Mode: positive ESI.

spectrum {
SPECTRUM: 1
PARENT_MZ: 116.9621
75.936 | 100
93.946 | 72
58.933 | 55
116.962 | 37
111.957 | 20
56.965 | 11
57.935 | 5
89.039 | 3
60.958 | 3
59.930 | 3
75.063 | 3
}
Likely inorganic or metal-containing ion. Energy setting: 50.

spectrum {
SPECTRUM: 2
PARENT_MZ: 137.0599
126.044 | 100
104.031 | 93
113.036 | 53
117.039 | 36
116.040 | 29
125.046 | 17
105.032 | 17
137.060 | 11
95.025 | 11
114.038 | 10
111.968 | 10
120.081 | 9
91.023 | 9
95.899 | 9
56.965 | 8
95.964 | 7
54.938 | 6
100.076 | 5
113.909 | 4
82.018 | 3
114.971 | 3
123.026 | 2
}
Best ion formula, uncertain: C8H9O2+. Some main peaks are unassigned, so the spectrum may be mixed. Energy setting: 15.

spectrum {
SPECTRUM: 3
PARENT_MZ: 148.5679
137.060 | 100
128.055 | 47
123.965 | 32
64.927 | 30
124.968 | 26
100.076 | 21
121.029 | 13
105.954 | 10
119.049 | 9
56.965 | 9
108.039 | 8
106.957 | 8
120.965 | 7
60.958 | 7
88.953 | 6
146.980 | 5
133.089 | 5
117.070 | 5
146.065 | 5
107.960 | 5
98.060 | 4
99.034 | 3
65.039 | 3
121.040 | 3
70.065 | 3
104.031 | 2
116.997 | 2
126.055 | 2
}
No confident match or formula. Energy setting: 30.

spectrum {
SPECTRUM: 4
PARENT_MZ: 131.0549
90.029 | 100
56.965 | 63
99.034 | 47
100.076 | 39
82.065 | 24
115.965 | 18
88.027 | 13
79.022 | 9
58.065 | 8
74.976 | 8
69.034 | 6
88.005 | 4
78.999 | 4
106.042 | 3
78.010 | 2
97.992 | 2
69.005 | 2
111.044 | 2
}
No annotation. Energy setting: 40.

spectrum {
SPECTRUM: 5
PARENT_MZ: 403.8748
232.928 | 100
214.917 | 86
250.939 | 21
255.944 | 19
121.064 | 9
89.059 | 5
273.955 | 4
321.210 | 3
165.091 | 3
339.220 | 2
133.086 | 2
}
Likely inorganic or metal-containing ion. Energy setting: 25.

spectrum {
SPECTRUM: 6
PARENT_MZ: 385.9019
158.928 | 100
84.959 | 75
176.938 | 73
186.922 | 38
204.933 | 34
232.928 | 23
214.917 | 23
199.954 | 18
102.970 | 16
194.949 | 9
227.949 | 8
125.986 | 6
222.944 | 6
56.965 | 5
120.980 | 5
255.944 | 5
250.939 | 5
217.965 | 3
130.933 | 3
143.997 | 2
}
Likely inorganic or metal-containing ion. Energy setting: 50.

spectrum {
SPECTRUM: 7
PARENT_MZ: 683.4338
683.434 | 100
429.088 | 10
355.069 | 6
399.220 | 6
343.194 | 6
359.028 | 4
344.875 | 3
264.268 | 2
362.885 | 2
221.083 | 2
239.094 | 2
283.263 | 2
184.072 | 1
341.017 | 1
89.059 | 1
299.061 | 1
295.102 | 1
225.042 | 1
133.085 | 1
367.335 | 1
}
Likely siloxane background ion. Energy setting: 20.

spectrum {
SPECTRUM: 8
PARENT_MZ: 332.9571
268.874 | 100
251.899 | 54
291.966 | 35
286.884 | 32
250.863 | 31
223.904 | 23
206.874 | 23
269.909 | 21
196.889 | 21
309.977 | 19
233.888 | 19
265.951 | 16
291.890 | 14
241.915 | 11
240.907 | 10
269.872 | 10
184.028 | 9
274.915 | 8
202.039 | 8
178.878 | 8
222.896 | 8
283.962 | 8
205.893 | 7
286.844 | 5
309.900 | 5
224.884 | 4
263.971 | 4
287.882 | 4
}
Likely inorganic or metal-containing ion. Energy setting: 25.

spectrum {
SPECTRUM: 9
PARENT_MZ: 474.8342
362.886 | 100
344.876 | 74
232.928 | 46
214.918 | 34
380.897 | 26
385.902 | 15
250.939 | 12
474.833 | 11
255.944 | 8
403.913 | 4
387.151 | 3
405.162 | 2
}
Likely inorganic or metal-containing ion. Energy setting: 20.

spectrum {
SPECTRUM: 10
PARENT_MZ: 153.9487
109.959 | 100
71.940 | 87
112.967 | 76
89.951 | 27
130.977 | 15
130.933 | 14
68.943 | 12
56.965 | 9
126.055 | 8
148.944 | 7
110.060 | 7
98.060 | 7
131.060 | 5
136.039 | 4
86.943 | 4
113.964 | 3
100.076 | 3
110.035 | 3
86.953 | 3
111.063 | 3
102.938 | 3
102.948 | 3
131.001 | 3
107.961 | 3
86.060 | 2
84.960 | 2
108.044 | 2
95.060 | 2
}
Likely inorganic or metal-containing ion. This scan alone may not settle the call. Energy setting: 25.

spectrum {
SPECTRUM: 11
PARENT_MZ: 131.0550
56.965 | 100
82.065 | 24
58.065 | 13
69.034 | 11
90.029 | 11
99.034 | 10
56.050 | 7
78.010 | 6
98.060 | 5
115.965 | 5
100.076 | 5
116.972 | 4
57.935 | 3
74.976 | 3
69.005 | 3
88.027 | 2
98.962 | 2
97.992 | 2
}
No annotation. Energy setting: 60.

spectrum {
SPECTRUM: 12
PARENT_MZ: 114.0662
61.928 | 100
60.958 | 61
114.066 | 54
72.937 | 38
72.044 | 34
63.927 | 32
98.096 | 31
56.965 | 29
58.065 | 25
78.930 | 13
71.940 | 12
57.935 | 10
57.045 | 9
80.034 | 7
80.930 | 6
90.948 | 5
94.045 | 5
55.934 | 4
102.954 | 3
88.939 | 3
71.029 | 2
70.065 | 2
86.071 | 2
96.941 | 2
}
Composition C4H8N3O+; not identified further. This scan alone may not settle the call. Some main peaks are unassigned, so the spectrum may be mixed. Energy setting: 50.

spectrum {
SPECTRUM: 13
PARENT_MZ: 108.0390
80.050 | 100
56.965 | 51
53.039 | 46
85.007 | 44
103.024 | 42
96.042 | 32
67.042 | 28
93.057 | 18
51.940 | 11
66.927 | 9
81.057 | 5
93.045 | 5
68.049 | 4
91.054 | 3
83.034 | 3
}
No annotation. Energy setting: 25.

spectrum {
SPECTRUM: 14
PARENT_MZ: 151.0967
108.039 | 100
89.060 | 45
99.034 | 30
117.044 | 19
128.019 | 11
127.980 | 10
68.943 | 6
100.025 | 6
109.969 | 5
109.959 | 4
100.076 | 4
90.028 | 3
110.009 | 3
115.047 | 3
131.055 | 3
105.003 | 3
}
C6H15O4+; most likely C6H14O4 as [M+H]+. No structure assigned. Some main peaks are unassigned, so the spectrum may be mixed. Energy setting: 20.

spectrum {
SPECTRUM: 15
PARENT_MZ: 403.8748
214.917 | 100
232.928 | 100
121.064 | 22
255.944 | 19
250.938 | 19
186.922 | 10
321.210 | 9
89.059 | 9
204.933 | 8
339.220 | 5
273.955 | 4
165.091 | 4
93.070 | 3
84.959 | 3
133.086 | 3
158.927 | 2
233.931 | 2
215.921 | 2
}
Likely inorganic or metal-containing ion. Energy setting: 30.

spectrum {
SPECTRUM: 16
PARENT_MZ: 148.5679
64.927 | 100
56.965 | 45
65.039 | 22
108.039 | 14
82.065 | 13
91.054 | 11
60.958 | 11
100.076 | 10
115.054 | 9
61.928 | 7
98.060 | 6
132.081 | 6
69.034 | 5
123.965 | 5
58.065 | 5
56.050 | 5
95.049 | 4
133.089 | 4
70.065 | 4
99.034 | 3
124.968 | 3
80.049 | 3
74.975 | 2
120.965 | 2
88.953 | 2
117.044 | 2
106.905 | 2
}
Unknown. Energy setting: 60.

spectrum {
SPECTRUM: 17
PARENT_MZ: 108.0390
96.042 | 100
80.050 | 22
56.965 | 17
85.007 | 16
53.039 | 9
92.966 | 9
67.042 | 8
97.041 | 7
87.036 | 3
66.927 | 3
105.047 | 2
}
No annotation. Energy setting: 10.

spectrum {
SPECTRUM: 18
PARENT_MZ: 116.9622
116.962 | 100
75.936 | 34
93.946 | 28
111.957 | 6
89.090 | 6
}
Likely inorganic or metal-containing ion. Energy setting: 10.

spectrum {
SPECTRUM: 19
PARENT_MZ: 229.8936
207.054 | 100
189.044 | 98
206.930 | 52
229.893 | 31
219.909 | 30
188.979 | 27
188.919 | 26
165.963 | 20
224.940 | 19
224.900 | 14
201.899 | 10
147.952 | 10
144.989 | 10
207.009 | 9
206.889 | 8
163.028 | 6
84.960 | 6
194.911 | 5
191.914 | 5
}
Likely inorganic or metal-containing ion. Energy setting: 10.

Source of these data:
Organism listed for the study: Homo sapiens
Title: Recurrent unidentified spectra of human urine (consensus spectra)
